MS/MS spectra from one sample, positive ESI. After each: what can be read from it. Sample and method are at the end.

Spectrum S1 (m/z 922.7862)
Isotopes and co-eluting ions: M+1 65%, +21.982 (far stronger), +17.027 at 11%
strong (>30%): 67.055 [C5H7+] 79.055 [C6H7+] 81.070 [C6H9+] 91.055 [C7H7+] 93.070 [C7H9+] 95.086 [C7H11+] 624.504 [C40H66NO4+] 625.510 [C40H67NO4+•]
medium (5-30%): 69.071 [C5H9+] 82.074 88.113 92.058 105.070 [C8H9+] 107.086 [C8H11+] 109.101 [C8H13+] 119.086 [C9H11+] 121.101 [C9H13+] 575.496 [C36H65NO4+•] 598.493 599.498 626.522 627.526 [C40H69NO4+•]
ID: Best ion formula, uncertain: C59H104NO6+. Retention 922 s. Energy setting: 40.

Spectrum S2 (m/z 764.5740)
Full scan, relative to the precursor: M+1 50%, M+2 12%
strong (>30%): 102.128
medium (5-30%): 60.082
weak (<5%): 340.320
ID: By mass alone: 102.128 C6H16N+, 60.082 C3H10N+. Retention 922 s. Energy setting: 40.

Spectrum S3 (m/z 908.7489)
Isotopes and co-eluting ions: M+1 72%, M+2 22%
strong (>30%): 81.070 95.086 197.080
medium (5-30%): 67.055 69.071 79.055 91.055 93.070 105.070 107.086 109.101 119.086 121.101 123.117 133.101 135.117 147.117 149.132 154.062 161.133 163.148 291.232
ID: By mass alone: 161.133 C12H17+, 149.132 C11H17+, 147.117 C11H15+, 135.117 C10H15+, 133.101 C10H13+, 123.117 C9H15+, 121.101 C9H13+, 119.086 C9H11+, 109.101 C8H13+, 107.086 C8H11+, 105.070 C8H9+, 95.086 C7H11+, 93.070 C7H9+, 91.055 C7H7+, 81.070 C6H9+, 79.055 C6H7+, 69.071 C5H9+, 67.055 C5H7+. Retention 924 s. Energy setting: 40.

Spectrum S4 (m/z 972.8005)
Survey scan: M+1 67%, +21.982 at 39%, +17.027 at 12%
strong (>30%): 79.055 [C6H7+] 81.071 [C6H9+] 91.055 [C7H7+] 93.070 [C7H9+] 95.086 [C7H11+] 105.070 [C8H9+] 119.086 [C9H11+] 131.086 [C10H11+] 650.521 651.526 [C42H69NO4+•]
medium (5-30%): 68.058 69.071 [C5H9+] 82.074 92.058 107.086 [C8H11+] 109.101 [C8H13+] 117.070 [C9H9+] 121.101 [C9H13+] 129.070 [C10H9+] 133.101 [C10H13+] 145.102 [C11H13+] 625.511 [C40H67NO4+•]
ID: Best ion formula, uncertain: C63H106NO6+. Retention 921 s. Energy setting: 40.

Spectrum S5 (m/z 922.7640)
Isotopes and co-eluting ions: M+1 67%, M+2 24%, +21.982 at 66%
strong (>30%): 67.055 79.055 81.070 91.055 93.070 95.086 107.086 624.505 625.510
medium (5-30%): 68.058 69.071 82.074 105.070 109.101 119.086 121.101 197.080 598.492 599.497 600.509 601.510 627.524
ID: By mass alone: 121.101 C9H13+, 119.086 C9H11+, 109.101 C8H13+, 107.086 C8H11+, 105.070 C8H9+, 95.086 C7H11+, 93.070 C7H9+, 91.055 C7H7+, 81.070 C6H9+, 79.055 C6H7+, 69.071 C5H9+, 67.055 C5H7+. Often a marker: 91.055 (benzyl or tropylium); isomers are possible. Retention 923 s. Energy setting: 40.

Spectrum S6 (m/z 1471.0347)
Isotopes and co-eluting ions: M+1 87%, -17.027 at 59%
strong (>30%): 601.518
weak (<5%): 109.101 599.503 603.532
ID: Ion formula C81H150NO17P2+; adduct and structure open. Much of the strong signal is not assigned to this ion. Retention 925 s. Energy setting: 40.

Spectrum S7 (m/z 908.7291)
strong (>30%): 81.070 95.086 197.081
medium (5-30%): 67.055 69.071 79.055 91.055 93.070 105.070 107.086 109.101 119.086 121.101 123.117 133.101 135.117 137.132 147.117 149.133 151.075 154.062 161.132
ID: By mass alone: 161.132 C12H17+, 149.133 C11H17+, 147.117 C11H15+, 137.132 C10H17+, 135.117 C10H15+, 133.101 C10H13+, 123.117 C9H15+, 121.101 C9H13+, 119.086 C9H11+, 109.101 C8H13+, 107.086 C8H11+, 105.070 C8H9+, 95.086 C7H11+, 93.070 C7H9+, 91.055 C7H7+, 81.070 C6H9+, 79.055 C6H7+, 69.071 C5H9+, 67.055 C5H7+. The spectrum may be mixed. Retention 924 s. Energy setting: 40.

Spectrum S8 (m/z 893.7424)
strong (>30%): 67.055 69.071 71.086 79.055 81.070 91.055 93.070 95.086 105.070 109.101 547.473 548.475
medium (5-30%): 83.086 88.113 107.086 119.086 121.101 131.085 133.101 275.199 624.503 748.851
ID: Ion formula C57H98NO6+; adduct and structure open. Class: Glycerolipids. What was isolated is the M+1 isotope of that ion. Retention 923 s. Energy setting: 40.

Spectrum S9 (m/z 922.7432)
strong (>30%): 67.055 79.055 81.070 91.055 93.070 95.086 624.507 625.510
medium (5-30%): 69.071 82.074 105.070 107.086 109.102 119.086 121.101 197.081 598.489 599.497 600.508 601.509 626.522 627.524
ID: By mass alone: 121.101 C9H13+, 119.086 C9H11+, 109.102 C8H13+, 107.086 C8H11+, 105.070 C8H9+, 95.086 C7H11+, 93.070 C7H9+, 91.055 C7H7+, 81.070 C6H9+, 79.055 C6H7+, 69.071 C5H9+, 67.055 C5H7+. Often a marker: 91.055 (benzyl or tropylium); isomers are possible. The spectrum may be mixed. Retention 924 s. Energy setting: 40.

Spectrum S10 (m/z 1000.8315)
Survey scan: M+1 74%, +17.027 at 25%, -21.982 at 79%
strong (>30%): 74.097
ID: Best ion formula, uncertain: C65H110NO6+. This scan alone may not settle the call. Retention 922 s. Energy setting: 40.

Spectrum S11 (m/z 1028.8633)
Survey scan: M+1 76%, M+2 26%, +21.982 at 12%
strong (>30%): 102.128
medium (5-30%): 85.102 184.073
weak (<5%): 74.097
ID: By mass alone: 102.128 C6H16N+, 85.102 C6H13+. Retention 923 s. Energy setting: 40.

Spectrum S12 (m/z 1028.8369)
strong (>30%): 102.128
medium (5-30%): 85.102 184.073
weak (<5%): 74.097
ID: By mass alone: 102.128 C6H16N+, 85.102 C6H13+. The spectrum may be mixed. Retention 923 s. Energy setting: 40.

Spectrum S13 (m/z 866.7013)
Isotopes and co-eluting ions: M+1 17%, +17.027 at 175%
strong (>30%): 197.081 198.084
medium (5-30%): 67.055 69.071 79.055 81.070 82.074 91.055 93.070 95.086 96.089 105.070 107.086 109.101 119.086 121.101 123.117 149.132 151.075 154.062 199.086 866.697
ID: By mass alone: 149.132 C11H17+, 123.117 C9H15+, 121.101 C9H13+, 119.086 C9H11+, 109.101 C8H13+, 107.086 C8H11+, 105.070 C8H9+, 95.086 C7H11+, 93.070 C7H9+, 91.055 C7H7+, 81.070 C6H9+, 79.055 C6H7+, 69.071 C5H9+, 67.055 C5H7+. Retention 924 s. Energy setting: 40.

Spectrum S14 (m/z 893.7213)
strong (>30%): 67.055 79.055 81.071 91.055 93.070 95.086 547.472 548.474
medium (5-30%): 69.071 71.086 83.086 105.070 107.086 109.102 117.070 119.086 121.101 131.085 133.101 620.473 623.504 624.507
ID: By mass alone: 133.101 C10H13+, 131.085 C10H11+, 121.101 C9H13+, 119.086 C9H11+, 117.070 C9H9+, 109.102 C8H13+, 107.086 C8H11+, 105.070 C8H9+, 95.086 C7H11+, 93.070 C7H9+, 91.055 C7H7+, 83.086 C6H11+, 81.071 C6H9+, 79.055 C6H7+, 71.086 C5H11+, 69.071 C5H9+, 67.055 C5H7+. Often a marker: 91.055 (benzyl or tropylium); isomers are possible. The spectrum may be mixed. Retention 920 s. Energy setting: 40.

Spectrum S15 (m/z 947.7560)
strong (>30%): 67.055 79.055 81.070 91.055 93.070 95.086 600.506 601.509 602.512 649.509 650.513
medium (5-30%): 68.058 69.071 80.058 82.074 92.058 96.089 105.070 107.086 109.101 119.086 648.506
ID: By mass alone: 119.086 C9H11+, 109.101 C8H13+, 107.086 C8H11+, 105.070 C8H9+, 95.086 C7H11+, 93.070 C7H9+, 91.055 C7H7+, 81.070 C6H9+, 79.055 C6H7+, 69.071 C5H9+, 67.055 C5H7+. Often a marker: 91.055 (benzyl or tropylium); isomers are possible. The spectrum may be mixed. Retention 922 s. Energy setting: 40.

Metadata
Sample origin: Mus musculus
Instrument: Thermo Q Exactive Plus Orbitrap
Genotype: Fgf21 floxed control (wild type)
Time: 3 days post-surgery
Treatment: transverse aortic constriction
Method: positive ion mode, reversed phase C18
Material: heart
Sample metadata: surgery: TAC
Data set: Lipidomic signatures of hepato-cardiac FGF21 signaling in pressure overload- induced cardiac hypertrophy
